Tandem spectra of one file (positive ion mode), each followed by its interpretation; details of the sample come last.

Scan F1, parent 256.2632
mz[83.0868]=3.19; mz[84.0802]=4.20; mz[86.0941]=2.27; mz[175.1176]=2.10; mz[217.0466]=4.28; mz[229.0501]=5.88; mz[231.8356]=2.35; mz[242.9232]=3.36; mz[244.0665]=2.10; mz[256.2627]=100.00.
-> Tentative composition C16H34NO+. RT = 10.6 min

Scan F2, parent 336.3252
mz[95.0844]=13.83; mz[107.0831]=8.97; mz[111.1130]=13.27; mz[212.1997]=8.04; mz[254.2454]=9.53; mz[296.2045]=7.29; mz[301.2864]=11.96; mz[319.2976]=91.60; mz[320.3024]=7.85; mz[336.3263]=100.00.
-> Tentative composition C22H42NO+. Confidence 0.59. RT = 10.6 min.
Assigned peaks: 95.0844 = C7H11+; 212.1997 = C13H26NO+; 254.2454 = C16H32NO+; 301.2864 = C22H37+; 319.2976 = C22H39O+; 336.3263 = precursor

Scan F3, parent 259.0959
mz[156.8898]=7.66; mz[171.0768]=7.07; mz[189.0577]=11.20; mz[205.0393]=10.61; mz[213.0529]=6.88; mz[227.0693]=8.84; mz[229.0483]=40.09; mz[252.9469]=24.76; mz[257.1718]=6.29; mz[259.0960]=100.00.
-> Tentative composition C15H15O4+. RT = 10.7 min

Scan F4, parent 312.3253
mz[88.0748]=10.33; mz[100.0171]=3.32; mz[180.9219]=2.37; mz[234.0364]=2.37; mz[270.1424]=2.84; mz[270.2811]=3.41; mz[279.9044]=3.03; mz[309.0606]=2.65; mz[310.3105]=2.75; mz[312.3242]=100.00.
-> Tentative composition C20H42NO+. RT = 10.8 min

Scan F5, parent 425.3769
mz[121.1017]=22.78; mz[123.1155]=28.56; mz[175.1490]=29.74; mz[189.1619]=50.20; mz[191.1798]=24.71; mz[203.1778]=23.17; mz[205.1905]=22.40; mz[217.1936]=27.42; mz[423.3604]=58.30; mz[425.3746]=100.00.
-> The ion is C30H49O+. RT = 10.9 min

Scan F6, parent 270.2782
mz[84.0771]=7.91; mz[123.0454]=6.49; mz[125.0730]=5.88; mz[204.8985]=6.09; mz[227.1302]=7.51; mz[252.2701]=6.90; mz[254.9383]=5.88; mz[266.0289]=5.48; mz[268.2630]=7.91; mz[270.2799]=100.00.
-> Tentative composition C17H36NO+. This scan alone may not settle the call. RT = 10.9 min

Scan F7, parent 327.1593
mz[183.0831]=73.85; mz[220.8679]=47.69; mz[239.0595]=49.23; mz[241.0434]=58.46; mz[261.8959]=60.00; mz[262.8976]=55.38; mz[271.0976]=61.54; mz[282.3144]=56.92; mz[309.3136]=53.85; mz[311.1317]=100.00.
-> Mass differences fit C4H8 to 271.0976. RT = 11.0 min

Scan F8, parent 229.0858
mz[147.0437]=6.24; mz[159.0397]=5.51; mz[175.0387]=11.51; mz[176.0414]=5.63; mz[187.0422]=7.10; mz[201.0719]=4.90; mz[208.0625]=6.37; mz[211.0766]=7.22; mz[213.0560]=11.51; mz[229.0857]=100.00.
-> The ion is C14H13O3+. RT = 11.0 min

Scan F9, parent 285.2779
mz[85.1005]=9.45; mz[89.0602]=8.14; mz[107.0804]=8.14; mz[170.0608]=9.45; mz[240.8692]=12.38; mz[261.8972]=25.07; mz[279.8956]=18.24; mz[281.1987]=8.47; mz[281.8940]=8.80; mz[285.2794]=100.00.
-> Tentative composition C18H37O2+. This scan alone may not settle the call. RT = 11.0 min

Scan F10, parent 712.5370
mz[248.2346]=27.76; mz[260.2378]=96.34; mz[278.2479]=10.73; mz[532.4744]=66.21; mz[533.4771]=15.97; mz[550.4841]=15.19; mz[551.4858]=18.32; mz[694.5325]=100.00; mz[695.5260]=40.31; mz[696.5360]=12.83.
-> The ion is C40H74NO9+. Likely class: Sphingolipids. Confidence 0.95. RT = 11.1 min.
Assigned peaks: 260.2378 = C18H30N+; 278.2479 = C18H32NO+; 532.4744 = C34H62NO3+; 550.4841 = C34H64NO4+; 551.4858 = C38H63O2+

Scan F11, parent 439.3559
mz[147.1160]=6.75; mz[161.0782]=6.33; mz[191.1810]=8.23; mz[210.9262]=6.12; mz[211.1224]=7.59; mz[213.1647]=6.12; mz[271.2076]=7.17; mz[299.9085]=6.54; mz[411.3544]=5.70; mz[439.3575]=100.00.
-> Tentative composition C30H47O2+. RT = 11.1 min

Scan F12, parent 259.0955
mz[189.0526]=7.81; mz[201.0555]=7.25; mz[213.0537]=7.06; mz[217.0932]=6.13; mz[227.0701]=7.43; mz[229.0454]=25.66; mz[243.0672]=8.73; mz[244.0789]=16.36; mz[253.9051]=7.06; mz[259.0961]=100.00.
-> The ion is C15H15O4+. RT = 11.3 min

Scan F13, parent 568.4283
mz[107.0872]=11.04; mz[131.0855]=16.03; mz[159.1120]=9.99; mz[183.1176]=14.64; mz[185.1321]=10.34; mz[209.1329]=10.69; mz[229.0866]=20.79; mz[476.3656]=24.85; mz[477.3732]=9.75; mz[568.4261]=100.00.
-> Small ions: 131.0855 C10H11+. RT = 11.4 min

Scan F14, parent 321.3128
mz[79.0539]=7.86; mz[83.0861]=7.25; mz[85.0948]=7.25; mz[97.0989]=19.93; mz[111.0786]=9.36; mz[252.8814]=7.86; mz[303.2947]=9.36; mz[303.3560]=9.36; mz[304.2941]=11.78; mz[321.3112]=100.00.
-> Small ions: 83.0861 C6H11+, 79.0539 C6H7+. RT = 11.4 min

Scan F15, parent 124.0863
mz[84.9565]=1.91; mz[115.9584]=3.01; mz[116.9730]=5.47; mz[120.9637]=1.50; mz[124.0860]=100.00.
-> The ion is C6H10N3+. This scan alone may not settle the call. RT = 11.4 min

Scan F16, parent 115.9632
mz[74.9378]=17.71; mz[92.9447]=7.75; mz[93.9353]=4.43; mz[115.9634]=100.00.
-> Reads as inorganic or metal-containing ion. This scan alone may not settle the call. Confidence 0.71. RT = 11.4 min

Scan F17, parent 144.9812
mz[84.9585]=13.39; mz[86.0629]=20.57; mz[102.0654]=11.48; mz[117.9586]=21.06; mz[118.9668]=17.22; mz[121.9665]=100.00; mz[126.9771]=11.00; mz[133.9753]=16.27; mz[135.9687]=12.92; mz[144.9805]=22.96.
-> Reads as inorganic or metal-containing ion. This scan alone may not settle the call. Confidence 0.67. RT = 11.5 min

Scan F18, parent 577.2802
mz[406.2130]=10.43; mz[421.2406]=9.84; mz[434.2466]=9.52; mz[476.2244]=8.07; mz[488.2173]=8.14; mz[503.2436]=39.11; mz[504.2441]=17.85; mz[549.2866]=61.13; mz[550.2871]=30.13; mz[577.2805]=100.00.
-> Mass differences fit CO to 549.2866. RT = 11.6 min

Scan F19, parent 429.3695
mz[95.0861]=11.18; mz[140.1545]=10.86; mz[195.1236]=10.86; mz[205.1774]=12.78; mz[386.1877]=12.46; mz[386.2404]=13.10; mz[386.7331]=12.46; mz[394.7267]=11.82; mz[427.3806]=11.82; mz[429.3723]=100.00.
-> Tentative composition C29H49O2+. This scan alone may not settle the call. RT = 11.6 min

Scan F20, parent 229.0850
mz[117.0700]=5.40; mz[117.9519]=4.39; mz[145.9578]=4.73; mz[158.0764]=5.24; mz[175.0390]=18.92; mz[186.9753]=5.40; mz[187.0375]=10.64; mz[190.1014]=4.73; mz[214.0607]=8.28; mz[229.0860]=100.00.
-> Likely formula C14H12O3 ([M+H]+, ion C14H13O3+). RT = 11.6 min

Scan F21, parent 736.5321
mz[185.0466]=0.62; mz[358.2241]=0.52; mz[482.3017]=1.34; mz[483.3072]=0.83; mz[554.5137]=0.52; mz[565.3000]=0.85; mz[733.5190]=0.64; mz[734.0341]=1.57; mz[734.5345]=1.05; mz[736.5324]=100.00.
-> Tentative composition C40H75NNaO9+. This scan alone may not settle the call. RT = 11.7 min

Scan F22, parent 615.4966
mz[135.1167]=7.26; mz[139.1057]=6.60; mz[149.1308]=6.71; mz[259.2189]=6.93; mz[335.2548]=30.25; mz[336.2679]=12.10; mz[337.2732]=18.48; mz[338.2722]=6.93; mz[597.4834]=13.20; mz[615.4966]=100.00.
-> Tentative composition C39H67O5+. RT = 11.7 min.
Assigned peaks: 135.1167 = C10H15+; 149.1308 = C11H17+; 335.2548 = C21H35O3+; 337.2732 = C21H37O3+; 597.4834 = C39H65O4+; 615.4966 = precursor

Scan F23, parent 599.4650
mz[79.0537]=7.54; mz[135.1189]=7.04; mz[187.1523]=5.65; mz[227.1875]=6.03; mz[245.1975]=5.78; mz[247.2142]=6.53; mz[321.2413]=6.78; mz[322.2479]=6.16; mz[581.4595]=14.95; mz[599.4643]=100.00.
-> Tentative composition C36H64NaO5+. This spectrum alone may not be enough to confirm it. RT = 11.8 min

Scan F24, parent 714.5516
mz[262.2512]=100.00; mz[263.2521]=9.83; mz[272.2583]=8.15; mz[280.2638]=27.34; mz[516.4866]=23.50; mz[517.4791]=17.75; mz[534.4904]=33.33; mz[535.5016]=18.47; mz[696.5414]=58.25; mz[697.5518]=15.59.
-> A weak lead: HexCer 34:2;O3, C40H75NO9, [M+H]+. Confidence 0.63. RT = 11.8 min.
Assigned peaks: 262.2512 = C18H32N+; 272.2583 = C16H34NO2+; 280.2638 = C18H34NO+; 534.4904 = C34H64NO3+; 696.5414 = C40H74NO8+

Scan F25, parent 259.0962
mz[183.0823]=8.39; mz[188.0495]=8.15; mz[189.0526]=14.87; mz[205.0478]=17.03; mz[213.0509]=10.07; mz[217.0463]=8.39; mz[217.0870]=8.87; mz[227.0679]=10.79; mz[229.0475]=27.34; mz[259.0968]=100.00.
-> Tentative composition C15H15O4+. RT = 11.8 min

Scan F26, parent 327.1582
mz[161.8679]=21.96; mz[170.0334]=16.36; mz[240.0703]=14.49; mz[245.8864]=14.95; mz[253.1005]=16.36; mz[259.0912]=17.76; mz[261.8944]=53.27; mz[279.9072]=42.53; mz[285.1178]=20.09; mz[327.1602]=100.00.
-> Tentative composition C20H23O4+. This scan alone may not settle the call. Much of the strong signal is not assigned to this ion. RT = 11.8 min

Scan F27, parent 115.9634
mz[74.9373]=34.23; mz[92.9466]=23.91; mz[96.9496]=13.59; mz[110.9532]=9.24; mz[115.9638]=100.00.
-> Reads as inorganic or metal-containing ion. This scan alone may not settle the call. Confidence 0.77. RT = 11.9 min

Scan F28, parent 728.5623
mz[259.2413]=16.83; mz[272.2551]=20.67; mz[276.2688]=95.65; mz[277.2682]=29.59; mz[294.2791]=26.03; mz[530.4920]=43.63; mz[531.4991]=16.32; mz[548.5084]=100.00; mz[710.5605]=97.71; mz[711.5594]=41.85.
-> The ion is C41H78NO9+. Likely class: Sphingolipids. Confidence 1.00. RT = 12.0 min.
Assigned peaks: 259.2413 = C19H31+; 276.2688 = C19H34N+; 294.2791 = C19H36NO+; 530.4920 = C35H64NO2+; 531.4991 = C32H67O5+; 710.5605 = C41H76NO8+

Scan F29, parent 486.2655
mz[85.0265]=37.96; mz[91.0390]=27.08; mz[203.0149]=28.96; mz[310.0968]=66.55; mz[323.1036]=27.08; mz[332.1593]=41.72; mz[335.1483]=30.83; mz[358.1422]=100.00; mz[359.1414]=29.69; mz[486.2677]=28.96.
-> Small ions: 91.0390 C3H7O3+. RT = 12.1 min

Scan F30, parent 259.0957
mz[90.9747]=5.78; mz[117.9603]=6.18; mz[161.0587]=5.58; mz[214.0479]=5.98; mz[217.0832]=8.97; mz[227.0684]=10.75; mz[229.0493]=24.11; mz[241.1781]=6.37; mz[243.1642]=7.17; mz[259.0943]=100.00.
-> Tentative composition C15H15O4+. RT = 12.2 min

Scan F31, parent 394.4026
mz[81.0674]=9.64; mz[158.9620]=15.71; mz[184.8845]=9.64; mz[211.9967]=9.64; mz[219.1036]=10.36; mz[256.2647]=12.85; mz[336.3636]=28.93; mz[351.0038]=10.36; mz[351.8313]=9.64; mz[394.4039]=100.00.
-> Tentative composition C26H52NO+. This scan alone may not settle the call. RT = 12.2 min

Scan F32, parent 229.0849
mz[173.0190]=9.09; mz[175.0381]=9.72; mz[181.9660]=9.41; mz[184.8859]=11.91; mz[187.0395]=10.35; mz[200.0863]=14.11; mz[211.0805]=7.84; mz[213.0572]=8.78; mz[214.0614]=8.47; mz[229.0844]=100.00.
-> The ion is C14H13O3+. This scan alone may not settle the call. RT = 12.2 min

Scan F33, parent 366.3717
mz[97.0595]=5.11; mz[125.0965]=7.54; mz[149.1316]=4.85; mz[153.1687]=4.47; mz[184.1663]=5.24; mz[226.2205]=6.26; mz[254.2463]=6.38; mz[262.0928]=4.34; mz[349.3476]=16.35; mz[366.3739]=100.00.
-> The ion is C24H48NO+. This scan alone may not settle the call. RT = 12.2 min

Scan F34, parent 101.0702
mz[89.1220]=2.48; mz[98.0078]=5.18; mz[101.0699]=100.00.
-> The ion is C4H9N2O+. This scan alone may not settle the call. RT = 12.2 min

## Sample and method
Organism: Citrus sinensis
Mass spectrometer: maXis 4G
Preparation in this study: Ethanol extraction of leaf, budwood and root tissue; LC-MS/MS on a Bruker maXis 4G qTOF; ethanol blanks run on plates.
Material: Leaf
Disease rating: 3.5
Setting: orchard grove
Strain: Valencia scion
Extract: ethanol
Genotype: rootstock Swingle
Title: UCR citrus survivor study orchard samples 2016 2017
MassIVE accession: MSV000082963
